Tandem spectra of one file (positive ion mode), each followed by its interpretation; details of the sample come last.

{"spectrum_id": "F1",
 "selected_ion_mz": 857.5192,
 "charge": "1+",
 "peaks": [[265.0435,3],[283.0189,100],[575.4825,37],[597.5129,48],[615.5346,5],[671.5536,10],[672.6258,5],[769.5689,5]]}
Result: Tentative composition C43H79NaO13P+. Retention 906 s.

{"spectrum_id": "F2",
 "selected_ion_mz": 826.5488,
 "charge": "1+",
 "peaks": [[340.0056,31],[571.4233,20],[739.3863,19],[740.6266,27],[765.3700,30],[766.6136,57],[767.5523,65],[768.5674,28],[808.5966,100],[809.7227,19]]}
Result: Tentative composition C41H81NO13P+. This ion alone may not settle the call. Some main peaks are unassigned, so the spectrum may be mixed. Retention 894 s.

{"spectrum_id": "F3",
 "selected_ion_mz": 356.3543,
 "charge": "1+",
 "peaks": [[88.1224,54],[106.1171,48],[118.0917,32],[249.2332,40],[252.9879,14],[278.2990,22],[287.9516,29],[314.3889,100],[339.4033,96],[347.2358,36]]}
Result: Tentative composition C22H46NO2+. A better scan would help confirm this. Some main peaks are unassigned, so the spectrum may be mixed. Retention 872 s.

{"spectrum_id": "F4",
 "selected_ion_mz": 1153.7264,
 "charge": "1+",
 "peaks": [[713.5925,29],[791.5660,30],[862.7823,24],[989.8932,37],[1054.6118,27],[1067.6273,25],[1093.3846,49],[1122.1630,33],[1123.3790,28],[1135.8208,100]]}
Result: Tentative composition C57H105N2O21+. This ion alone may not settle the call. Retention 857 s.

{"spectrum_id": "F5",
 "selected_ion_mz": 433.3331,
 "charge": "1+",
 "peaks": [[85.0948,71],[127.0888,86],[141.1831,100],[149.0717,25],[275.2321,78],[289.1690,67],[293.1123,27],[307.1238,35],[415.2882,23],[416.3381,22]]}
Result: Tentative composition C27H45O4+. A better scan would help confirm this. Some main peaks are unassigned, so the spectrum may be mixed. Retention 879 s.

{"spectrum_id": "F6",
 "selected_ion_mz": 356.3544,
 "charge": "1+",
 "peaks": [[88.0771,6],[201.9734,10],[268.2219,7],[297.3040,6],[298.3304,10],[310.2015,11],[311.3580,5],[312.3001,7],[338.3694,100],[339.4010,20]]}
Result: Tentative composition C22H46NO2+. Some main peaks are unassigned, so the spectrum may be mixed. Retention 842 s.

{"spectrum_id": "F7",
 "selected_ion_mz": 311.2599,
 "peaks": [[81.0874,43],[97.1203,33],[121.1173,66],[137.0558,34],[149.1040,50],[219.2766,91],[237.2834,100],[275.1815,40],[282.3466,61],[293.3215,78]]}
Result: Composition C19H35O3+; not identified further. A better scan would help confirm this. Some main peaks are unassigned, so the spectrum may be mixed. Retention 842 s.

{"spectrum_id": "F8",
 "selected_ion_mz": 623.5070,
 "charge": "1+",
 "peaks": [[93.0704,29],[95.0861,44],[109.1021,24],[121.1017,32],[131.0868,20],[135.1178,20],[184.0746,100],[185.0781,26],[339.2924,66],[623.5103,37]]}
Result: Fragments with one fitting formula: 121.1017 C9H13+, 95.0861 C7H11+, 93.0704 C7H9+. Formula candidates: C41H67O4+ (79% of fragment height). If right, neutral C41H66O4, [M+H]+. Retention 846 s.

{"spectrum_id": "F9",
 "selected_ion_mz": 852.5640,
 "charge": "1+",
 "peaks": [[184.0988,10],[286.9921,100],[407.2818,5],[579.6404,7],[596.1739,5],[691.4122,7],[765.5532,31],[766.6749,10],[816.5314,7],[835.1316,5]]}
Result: Tentative composition C43H83NO13P+. Class: Glycerophospholipids. This ion alone may not settle the call. Retention 906 s.

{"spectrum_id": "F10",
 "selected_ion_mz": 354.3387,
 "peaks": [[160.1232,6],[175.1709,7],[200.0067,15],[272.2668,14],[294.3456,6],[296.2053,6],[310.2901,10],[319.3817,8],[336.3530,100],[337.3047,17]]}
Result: Tentative composition C22H44NO2+. A better scan would help confirm this. Some main peaks are unassigned, so the spectrum may be mixed. Retention 836 s.

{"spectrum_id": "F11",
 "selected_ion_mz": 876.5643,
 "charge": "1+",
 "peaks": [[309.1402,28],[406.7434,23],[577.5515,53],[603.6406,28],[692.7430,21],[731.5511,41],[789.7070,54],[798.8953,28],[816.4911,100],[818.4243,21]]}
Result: Tentative composition C45H83NO13P+. Some main peaks are unassigned, so the spectrum may be mixed. Retention 902 s.

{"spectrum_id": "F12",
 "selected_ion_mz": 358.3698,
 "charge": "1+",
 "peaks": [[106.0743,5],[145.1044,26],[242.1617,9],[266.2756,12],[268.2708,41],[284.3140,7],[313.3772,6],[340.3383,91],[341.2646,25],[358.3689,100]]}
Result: Tentative composition C22H48NO2+. Retention 873 s.

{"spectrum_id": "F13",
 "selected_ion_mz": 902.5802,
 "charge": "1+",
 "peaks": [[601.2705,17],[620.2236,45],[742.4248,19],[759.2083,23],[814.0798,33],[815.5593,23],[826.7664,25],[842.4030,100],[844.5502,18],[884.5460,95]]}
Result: Tentative composition C47H85NO13P+. Retention 915 s.

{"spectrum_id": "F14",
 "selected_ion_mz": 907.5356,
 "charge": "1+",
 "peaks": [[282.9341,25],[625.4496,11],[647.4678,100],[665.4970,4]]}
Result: Likely formula C47H81O13P ([M+Na]+, ion C47H81NaO13P+). Class: Glycerophospholipids. A better scan would help confirm this. Retention 917 s.

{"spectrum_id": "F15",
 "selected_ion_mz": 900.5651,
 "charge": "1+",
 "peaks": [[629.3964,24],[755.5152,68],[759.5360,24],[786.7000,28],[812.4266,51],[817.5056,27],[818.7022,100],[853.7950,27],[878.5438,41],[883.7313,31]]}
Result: Tentative composition C47H83NO13P+. A better scan would help confirm this. Some main peaks are unassigned, so the spectrum may be mixed. Retention 882 s.

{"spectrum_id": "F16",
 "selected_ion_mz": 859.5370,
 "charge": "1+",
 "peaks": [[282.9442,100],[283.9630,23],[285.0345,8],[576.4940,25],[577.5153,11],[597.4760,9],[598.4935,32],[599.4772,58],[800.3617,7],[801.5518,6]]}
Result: Tentative composition C45H80O13P+. A better scan would help confirm this. Retention 904 s.

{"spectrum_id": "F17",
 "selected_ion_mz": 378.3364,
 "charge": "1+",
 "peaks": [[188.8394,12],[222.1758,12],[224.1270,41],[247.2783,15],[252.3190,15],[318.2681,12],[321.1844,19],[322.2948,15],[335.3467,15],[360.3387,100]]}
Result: Composition C22H45NNaO2+; not identified further. This ion alone may not settle the call. Some main peaks are unassigned, so the spectrum may be mixed. Retention 855 s.

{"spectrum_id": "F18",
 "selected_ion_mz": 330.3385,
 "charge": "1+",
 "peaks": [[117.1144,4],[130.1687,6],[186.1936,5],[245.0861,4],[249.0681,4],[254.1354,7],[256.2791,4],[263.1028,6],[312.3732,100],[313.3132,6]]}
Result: Tentative composition C20H44NO2+. Some main peaks are unassigned, so the spectrum may be mixed. Retention 890 s.

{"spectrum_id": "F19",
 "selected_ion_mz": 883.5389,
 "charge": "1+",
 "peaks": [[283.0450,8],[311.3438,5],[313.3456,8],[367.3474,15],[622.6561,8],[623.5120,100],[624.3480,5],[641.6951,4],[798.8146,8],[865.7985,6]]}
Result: Tentatively the lipid PI 38:6 (C47H79O13P, [M+H]+). A better scan would help confirm this. Retention 887 s.

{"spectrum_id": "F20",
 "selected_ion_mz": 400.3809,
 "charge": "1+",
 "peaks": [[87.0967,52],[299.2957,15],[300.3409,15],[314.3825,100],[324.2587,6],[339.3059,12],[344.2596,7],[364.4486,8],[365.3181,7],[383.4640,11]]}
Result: Tentative composition C24H50NO3+. Some main peaks are unassigned, so the spectrum may be mixed. Retention 886 s.

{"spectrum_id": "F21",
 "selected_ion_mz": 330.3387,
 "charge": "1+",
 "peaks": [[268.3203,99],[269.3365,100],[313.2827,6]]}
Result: Tentative composition C20H44NO2+. A better scan would help confirm this. Some main peaks are unassigned, so the spectrum may be mixed. Retention 849 s.

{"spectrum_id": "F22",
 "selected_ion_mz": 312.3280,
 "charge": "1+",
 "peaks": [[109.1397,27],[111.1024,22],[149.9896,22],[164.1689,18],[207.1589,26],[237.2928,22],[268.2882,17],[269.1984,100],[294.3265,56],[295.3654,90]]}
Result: Tentative composition C20H42NO+. A better scan would help confirm this. Some main peaks are unassigned, so the spectrum may be mixed. Retention 834 s.

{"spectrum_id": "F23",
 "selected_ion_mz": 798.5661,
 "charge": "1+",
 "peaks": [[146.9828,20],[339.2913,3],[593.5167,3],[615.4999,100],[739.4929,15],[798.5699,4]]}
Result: Precursor loses C3H9N to 739.4929. Likely formula C42H82NO9P ([M+Na]+, ion C42H82NNaO9P+). Retention 863 s.

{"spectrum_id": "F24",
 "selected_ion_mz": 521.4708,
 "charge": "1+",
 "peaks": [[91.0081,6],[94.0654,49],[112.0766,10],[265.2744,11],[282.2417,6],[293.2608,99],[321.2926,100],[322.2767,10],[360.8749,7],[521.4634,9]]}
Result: Fragments with one fitting formula: 112.0766 C6H10NO+, 94.0654 C6H8N+. Formula candidates: C32H61N2O3+ (55% of fragment height). If right, neutral C32H60N2O3, [M+H]+. Retention 875 s.

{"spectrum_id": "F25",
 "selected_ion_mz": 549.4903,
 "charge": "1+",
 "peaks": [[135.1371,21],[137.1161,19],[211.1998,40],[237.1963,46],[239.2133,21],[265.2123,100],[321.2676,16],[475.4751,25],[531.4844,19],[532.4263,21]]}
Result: Composition C35H65O4+; not identified further. A better scan would help confirm this. Some main peaks are unassigned, so the spectrum may be mixed. Retention 879 s.

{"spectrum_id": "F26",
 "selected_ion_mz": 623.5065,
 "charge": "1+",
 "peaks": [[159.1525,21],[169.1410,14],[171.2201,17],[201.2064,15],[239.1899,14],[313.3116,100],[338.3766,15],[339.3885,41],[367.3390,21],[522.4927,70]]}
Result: Composition C41H67O4+; not identified further. A better scan would help confirm this. Some main peaks are unassigned, so the spectrum may be mixed. Retention 878 s.

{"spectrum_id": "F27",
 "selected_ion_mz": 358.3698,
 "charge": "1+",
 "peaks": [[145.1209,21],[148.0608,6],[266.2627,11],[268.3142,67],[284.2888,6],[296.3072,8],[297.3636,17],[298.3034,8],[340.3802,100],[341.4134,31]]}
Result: Tentative composition C22H48NO2+. Retention 893 s.

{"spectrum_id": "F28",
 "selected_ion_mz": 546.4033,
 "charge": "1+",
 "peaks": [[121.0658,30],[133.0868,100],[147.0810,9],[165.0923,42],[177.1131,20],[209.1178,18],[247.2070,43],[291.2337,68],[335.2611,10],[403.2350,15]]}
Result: [M+NH4]+ of C29H52O8; a weak lead is CCCCCCCCCc1ccc(OCCOCCOCCOCCOCCOCCOCCO)cc1 or something close to it. Retention 866 s.
Ranked candidates for C29H52O8 [M+NH4]+: 0.21 CCCCCCCCCc1ccc(OCCOCCOCCOCCOCCOCCOCCO)cc1; 0.17 CCCCCCC(C)(C)c1ccc(OCCOCCOCCOCCOCCOCCOCCO)cc1; 0.62 other

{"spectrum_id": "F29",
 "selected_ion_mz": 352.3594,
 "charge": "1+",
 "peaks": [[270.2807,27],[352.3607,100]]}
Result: Composition C23H46NO+; not identified further. A better scan would help confirm this. Retention 835 s.

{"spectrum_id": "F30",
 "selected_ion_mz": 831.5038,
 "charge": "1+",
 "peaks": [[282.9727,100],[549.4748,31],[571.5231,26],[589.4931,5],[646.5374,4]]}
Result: Tentative composition C41H77NaO13P+. Retention 895 s.

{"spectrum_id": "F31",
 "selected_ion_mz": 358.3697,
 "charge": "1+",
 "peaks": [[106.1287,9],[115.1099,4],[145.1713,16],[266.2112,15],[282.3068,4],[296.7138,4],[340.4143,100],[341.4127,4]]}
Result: Tentative composition C22H48NO2+. Some main peaks are unassigned, so the spectrum may be mixed. Retention 852 s.

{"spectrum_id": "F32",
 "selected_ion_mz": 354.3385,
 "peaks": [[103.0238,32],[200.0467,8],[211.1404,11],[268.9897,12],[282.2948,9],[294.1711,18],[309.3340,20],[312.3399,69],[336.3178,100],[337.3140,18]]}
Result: Tentative composition C22H44NO2+. Some main peaks are unassigned, so the spectrum may be mixed. Retention 859 s.

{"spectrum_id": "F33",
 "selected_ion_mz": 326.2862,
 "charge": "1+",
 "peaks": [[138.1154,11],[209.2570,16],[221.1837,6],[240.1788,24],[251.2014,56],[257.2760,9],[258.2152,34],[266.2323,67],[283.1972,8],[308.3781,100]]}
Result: Tentative composition C23H36N+. A better scan would help confirm this. Some main peaks are unassigned, so the spectrum may be mixed. Retention 838 s.

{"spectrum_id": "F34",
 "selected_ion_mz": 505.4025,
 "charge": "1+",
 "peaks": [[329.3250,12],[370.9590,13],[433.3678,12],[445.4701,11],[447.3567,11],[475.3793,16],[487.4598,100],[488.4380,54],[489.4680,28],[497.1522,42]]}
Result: Tentative composition C30H53N2O4+. A better scan would help confirm this. Some main peaks are unassigned, so the spectrum may be mixed. Retention 897 s.

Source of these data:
Species: Homo sapiens
Instrument: LTQ Orbitrap Velos
Preparation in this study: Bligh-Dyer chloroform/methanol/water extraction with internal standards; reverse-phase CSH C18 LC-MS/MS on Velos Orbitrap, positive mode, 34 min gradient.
Sample: strain: HEK293T; treatment: viral protein S plasmid; material: cells; time: 48 h
Data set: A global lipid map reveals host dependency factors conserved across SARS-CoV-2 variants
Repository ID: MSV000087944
